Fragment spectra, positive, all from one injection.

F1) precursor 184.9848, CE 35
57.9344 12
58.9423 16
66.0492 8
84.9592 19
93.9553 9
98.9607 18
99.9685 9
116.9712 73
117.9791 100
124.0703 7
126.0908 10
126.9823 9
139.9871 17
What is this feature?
Likely inorganic or metal-containing ion. Confidence 0.80. RT 745 s.

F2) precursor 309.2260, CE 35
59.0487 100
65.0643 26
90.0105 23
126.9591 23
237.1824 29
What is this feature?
[M+H]+ of C15H32O6; best candidate, uncertain: PPG (5), CC(O)COC(C)COC(C)COC(C)COC(C)CO. RT 745 s.

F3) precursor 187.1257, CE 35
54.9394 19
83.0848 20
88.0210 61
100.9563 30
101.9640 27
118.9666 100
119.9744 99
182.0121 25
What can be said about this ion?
Ion formula C9H19N2S+; adduct and structure open. This scan alone may not settle the call. Some main peaks are unassigned, so the spectrum may be mixed. The spectrum may be mixed. RT 745 s.

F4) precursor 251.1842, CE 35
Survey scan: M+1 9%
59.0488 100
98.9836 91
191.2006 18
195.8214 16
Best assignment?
Ion formula probably C12H27O5+. RT 745 s.

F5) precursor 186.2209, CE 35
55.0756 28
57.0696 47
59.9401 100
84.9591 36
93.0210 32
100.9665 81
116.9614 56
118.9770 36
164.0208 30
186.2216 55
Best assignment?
Ion formula probably C12H28N+. This scan alone may not settle the call. Some main peaks are unassigned, so the spectrum may be mixed. RT 745 s.

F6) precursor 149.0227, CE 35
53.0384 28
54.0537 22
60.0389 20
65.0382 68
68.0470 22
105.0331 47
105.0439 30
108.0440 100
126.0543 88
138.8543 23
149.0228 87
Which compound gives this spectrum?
Ion formula probably C8H5O3+. Possibly formed in the source. Some main peaks are unassigned, so the spectrum may be mixed. The spectrum may be mixed. RT 746 s.

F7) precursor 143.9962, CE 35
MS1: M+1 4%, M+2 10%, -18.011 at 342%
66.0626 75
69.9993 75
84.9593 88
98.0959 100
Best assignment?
Likely inorganic or metal-containing ion. This scan alone may not settle the call. Confidence 0.78. RT 746 s.

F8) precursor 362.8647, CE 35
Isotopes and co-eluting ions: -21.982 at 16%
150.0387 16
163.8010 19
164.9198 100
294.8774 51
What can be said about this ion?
Likely inorganic or metal-containing ion. Confidence 0.65. RT 746 s.

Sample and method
Source: Homo sapiens
Acquired on: Obitrap ID-X Tribrid
Decomposition stage: Skeletonised
Method: HILIC, positive ESI, metabolomics
Clinical group: deceased body donor
Time: 790 days post-mortem
Material: tibial bone
Data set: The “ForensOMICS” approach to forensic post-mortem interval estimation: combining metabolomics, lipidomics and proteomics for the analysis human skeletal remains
